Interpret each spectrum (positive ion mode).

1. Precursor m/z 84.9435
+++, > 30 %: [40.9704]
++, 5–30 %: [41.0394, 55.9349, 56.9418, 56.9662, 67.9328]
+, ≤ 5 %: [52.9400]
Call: Likely inorganic or metal-containing ion. Observed at 765 s.

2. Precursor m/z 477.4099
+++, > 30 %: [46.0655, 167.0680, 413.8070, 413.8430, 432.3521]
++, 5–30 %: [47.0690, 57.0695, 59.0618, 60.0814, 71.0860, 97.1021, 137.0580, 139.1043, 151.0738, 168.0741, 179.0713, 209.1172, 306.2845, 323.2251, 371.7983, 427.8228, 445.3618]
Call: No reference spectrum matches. No confident formula. Losses from the precursor: C2H7N to 432.3521. By mass alone: 97.1021 C7H13+, 71.0860 C5H11+, 60.0814 C3H10N+, 57.0695 C4H9+, 46.0655 C2H8N+. Observed at 766 s.

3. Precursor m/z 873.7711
+++, > 30 %: [575.5042, 576.5030, 600.5056, 873.7695]
++, 5–30 %: [46.0653, 79.0536, 86.0960, 102.1264, 146.9810, 164.1514, 177.1611, 254.0735, 574.4934, 599.5018, 601.5219, 602.5213, 690.5231, 805.5502, 806.5621, 814.5102, 815.5086, 856.7416]
Call: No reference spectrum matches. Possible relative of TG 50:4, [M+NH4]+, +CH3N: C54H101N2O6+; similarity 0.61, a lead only. No confident formula. Losses from the precursor: NH3 to 856.7416. By mass alone: 86.0960 C5H12N+, 79.0536 C6H7+, 46.0653 C2H8N+. Observed at 770 s.

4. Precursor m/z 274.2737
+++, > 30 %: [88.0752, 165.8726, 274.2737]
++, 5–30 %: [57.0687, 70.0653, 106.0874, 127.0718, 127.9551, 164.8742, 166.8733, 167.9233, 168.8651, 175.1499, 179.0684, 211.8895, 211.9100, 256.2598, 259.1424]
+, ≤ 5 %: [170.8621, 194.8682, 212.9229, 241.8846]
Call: Tentative composition C16H36NO2+. Observed at 769 s.

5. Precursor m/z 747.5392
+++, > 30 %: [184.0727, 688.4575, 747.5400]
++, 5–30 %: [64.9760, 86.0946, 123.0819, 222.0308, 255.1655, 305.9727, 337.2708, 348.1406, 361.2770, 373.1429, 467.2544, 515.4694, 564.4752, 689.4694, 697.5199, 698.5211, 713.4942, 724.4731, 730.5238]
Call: Tentative composition C41H77N2NaO6P+. This ion alone may not settle the call. Observed at 776 s.
Assigned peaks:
  689.4694 C38H69NNaO6P+•
  697.5199 C37H75N2NaO6P+ (C4H2 lost)
  747.5400 precursor

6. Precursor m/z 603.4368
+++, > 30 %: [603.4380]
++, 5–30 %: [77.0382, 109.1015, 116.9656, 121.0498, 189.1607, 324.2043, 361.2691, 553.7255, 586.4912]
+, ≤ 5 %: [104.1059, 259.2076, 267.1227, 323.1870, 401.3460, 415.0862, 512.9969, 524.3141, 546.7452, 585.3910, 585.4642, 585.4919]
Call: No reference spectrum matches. No confident formula. By mass alone: 109.1015 C8H13+, 104.1059 C5H14NO+, 77.0382 C6H5+. Observed at 774 s.

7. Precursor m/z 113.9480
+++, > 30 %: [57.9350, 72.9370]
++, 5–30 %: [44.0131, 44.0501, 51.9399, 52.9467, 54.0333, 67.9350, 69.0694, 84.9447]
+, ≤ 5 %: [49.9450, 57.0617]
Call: Likely inorganic or metal-containing ion. Observed at 765 s.

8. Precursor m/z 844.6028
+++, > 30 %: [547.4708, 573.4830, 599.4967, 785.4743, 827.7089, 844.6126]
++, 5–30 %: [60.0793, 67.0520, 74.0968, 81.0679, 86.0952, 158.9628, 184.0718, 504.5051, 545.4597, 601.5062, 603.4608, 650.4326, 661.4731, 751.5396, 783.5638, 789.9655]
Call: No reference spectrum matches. No confident formula. By mass alone: 86.0952 C5H12N+, 74.0968 C4H12N+. Observed at 771 s.

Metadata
Source: Homo sapiens
MS platform: 6545 Q-TOF LC/MS
This injection: dose: 5 uL injection; method: reversed-phase LC
Study: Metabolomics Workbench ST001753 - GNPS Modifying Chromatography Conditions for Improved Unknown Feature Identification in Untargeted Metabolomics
